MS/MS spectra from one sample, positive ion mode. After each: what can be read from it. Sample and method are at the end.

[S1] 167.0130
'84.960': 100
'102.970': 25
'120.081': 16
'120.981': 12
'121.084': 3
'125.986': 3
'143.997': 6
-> Reads as calcium adduct ion (CaC5H7N2O2+). Confidence 0.86. Retention 77 s.

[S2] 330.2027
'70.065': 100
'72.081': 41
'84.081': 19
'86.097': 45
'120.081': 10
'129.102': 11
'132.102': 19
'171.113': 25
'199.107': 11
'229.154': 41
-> Likely formula C15H27N3O5 ([M+H]+, ion C15H28N3O5+). Likely class: Carboxylic acids and derivatives. Confidence 0.97. Retention 76 s.
Assigned peaks: m/z 229.154 C11H21N2O3+ | m/z 199.107 C9H15N2O3+ | m/z 171.113 C8H15N2O2+ | m/z 132.102 C6H14NO2+ | m/z 129.102 C6H13N2O+ | m/z 120.081 C8H10N+ | m/z 86.097 C5H12N+ | m/z 84.081 C5H10N+ | m/z 72.081 C4H10N+ | m/z 70.065 C4H8N+
Possible structures for C15H27N3O5 [M+H]+ (probability): Thr-Ile-Pro, CCC(C)C(NC(=O)C(N)C(C)O)C(=O)N1CCCC1C(=O)O (0.18) | Thr-Pro-Ile, CCC(C)C(NC(=O)C1CCCN1C(=O)C(N)C(C)O)C(=O)O (0.04) | none of these (0.78)

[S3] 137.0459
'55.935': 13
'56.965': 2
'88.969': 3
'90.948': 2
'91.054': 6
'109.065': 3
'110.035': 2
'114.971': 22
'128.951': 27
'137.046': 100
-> Ion formula probably C5H5N4O+. The call may need more than this one scan. Retention 77 s.

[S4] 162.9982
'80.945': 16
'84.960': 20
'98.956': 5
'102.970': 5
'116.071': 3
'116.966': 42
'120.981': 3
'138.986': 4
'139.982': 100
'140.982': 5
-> Reads as inorganic or metal-containing ion. Confidence 0.80. Retention 75 s.

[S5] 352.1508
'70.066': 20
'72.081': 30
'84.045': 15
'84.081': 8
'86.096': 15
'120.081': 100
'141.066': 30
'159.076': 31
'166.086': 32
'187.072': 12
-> Tentatively Ala-Asp-Phe, CC(N)C(=O)NC(CC(=O)O)C(=O)NC(Cc1ccccc1)C(=O)O or a related isomer (C16H21N3O6, [M+H]+). Confidence 0.65. Retention 78 s.
Assigned peaks: m/z 187.072 C7H11N2O4+ | m/z 166.086 C9H12NO2+ | m/z 159.076 C6H11N2O3+ | m/z 141.066 C6H9N2O2+ | m/z 120.081 C8H10N+ | m/z 86.096 C5H12N+ | m/z 84.081 C5H10N+ | m/z 84.045 C4H6NO+ | m/z 72.081 C4H10N+ | m/z 70.066 C4H8N+
Possible structures for C16H21N3O6 [M+H]+ (probability): Ala-Asp-Phe, CC(N)C(=O)NC(CC(=O)O)C(=O)NC(Cc1ccccc1)C(=O)O (0.65) | none of these (0.35)

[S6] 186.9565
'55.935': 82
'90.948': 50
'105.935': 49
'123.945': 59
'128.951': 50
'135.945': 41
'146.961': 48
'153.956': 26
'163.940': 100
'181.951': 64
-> Reads as inorganic or metal-containing ion. Confidence 0.80. Retention 76 s.

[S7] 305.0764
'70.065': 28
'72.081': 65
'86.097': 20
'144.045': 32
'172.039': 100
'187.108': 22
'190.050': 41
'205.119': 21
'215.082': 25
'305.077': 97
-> Likely formula C14H12N2O6 ([M+H]+, ion C14H13N2O6+). This scan alone may not settle the call. Confidence 0.79. Retention 78 s.
Assigned peaks: m/z 305.077 C14H13N2O6+ (precursor) | m/z 215.082 C12H11N2O2+ | m/z 190.050 C10H8NO3+ | m/z 172.039 C10H6NO2+ | m/z 144.045 C9H6NO+ | m/z 70.065 C4H8N+
Possible structures for C14H12N2O6 [M+H]+ (probability): 2-(2-oxo-1,2-dihydroquinoline-4-carboxamido)succinic acid, O=C(O)CC(NC(=O)c1cc(O)nc2ccccc12)C(=O)O (0.08) | N#CC(=Cc1ccc(O)cc1)C(=O)NC(CC(=O)O)C(=O)O (in silico) (0.07) | none of these (0.85)

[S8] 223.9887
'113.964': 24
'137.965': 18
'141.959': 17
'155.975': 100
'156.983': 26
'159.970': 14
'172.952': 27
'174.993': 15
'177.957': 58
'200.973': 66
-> Reads as inorganic or metal-containing ion. Confidence 0.80. Retention 78 s.
